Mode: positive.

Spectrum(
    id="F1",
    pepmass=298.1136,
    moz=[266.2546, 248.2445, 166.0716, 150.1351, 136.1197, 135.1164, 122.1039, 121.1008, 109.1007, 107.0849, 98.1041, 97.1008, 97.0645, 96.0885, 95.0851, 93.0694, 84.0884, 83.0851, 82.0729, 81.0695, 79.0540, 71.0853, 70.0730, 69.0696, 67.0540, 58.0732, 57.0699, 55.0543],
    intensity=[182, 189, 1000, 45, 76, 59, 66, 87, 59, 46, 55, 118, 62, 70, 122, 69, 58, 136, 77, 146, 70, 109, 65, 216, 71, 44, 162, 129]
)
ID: Precursor loses C5H8O4 to 166.0716. Fragments with one fitting formula: 97.1008 C7H13+, 97.0645 C6H9O+, 95.0851 C7H11+, 93.0694 C7H9+, 83.0851 C6H11+, 81.0695 C6H9+, 79.0540 C6H7+, 71.0853 C5H11+, 69.0696 C5H9+, 67.0540 C5H7+, 57.0699 C4H9+, 55.0543 C4H7+. Eluted at 71 s.

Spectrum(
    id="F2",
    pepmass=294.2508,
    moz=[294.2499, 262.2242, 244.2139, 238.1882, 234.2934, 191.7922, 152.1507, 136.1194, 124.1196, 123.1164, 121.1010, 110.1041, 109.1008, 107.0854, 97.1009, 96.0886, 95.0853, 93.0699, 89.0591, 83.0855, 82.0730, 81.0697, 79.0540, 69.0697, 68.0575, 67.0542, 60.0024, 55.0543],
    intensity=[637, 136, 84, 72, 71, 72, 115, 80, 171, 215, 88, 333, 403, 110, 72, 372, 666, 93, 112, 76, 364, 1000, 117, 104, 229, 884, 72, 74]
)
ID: Tentatively the lipid FA 18:3 methyl ester (C19H32O2, [M+H]+). The selected precursor is its M+1 isotope peak. Eluted at 124 s.

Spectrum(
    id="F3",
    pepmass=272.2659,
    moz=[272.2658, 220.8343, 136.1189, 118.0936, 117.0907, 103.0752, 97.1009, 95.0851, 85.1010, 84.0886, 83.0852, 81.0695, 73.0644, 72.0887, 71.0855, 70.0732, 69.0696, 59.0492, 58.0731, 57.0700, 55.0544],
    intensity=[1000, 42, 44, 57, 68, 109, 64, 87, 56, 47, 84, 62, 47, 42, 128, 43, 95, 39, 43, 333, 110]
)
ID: Likely formula C17H34O2 ([M+H]+, ion C17H35O2+). Class: Fatty Acyls. The selected precursor is its M+1 isotope peak. Eluted at 85 s.

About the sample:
Organism or sample type: Mus musculus
MS platform: Q Exactive
Study: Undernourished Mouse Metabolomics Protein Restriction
